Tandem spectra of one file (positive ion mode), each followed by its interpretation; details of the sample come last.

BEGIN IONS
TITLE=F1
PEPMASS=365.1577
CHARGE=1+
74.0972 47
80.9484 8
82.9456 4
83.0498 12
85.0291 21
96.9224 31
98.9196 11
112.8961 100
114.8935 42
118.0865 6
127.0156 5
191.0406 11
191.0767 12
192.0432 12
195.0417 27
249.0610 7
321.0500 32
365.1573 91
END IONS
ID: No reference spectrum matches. No confident formula. By mass alone: 118.0865 C5H12NO2+, 85.0291 C4H5O2+, 74.0972 C4H12N+. Retention 42 s.

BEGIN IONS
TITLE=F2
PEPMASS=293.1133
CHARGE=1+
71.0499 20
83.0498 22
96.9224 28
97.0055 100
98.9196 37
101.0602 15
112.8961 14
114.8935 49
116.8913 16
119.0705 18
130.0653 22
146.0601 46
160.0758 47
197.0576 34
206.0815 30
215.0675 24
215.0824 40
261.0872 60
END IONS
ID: Probably not a sample metabolite as such: calcium adduct ion, CaC11H22N2O3Na+. Confidence 0.67. Retention 42 s.

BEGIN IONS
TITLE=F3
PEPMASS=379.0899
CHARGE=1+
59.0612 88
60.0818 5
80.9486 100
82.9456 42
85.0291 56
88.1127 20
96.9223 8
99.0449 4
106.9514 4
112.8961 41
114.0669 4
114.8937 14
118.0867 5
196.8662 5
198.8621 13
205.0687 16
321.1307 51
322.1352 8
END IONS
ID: Reads as metal adduct ion. Confidence 0.50. Retention 43 s.

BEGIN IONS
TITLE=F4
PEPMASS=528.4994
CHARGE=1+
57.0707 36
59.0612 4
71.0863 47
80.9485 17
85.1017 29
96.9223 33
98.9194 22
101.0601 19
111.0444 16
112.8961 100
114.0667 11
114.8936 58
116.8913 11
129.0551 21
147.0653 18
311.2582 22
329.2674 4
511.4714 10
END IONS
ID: Ion C32H66NO4+, likely [M+NH4]+ of C32H62O4; structure open. Much of the strong signal is not assigned to this ion. Retention 43 s.

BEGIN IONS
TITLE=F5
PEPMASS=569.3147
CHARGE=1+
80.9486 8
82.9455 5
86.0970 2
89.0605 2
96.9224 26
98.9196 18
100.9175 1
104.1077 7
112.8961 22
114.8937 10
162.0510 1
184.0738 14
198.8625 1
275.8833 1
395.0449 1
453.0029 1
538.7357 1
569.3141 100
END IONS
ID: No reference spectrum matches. No confident formula. By mass alone: 104.1077 C5H14NO+, 89.0605 C4H9O2+, 86.0970 C5H12N+. Retention 43 s.

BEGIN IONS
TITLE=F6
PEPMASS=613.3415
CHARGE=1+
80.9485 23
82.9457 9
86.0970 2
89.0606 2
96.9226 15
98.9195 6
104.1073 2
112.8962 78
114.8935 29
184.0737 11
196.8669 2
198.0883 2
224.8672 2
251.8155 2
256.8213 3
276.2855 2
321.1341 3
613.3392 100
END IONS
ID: Composition C26H54NaO14+; not identified further. Another ion of the same compound would help confirm this. Much of the strong signal is not assigned to this ion. Retention 43 s.

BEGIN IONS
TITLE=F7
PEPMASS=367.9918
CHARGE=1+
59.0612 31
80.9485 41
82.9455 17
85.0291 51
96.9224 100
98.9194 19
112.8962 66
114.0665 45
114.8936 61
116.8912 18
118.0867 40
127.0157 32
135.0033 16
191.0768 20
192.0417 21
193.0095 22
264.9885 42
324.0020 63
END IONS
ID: Reads as inorganic or metal-containing ion. This scan alone may not settle the call. Confidence 0.77. Retention 43 s.

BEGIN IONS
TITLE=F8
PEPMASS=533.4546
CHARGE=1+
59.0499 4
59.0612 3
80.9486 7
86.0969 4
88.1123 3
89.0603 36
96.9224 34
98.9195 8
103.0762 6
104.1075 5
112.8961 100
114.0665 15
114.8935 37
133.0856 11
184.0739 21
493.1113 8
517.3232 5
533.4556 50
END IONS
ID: Composition C32H62NaO4+; not identified further. Another ion of the same compound would help confirm this. Much of the strong signal is not assigned to this ion. Retention 44 s.

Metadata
Source: Homo sapiens
Extract: chloroform/methanol (2:1)
Material: plasma
Project: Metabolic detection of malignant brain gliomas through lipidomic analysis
Tags: Malignant brain gliomas, Lipidomics
Accession: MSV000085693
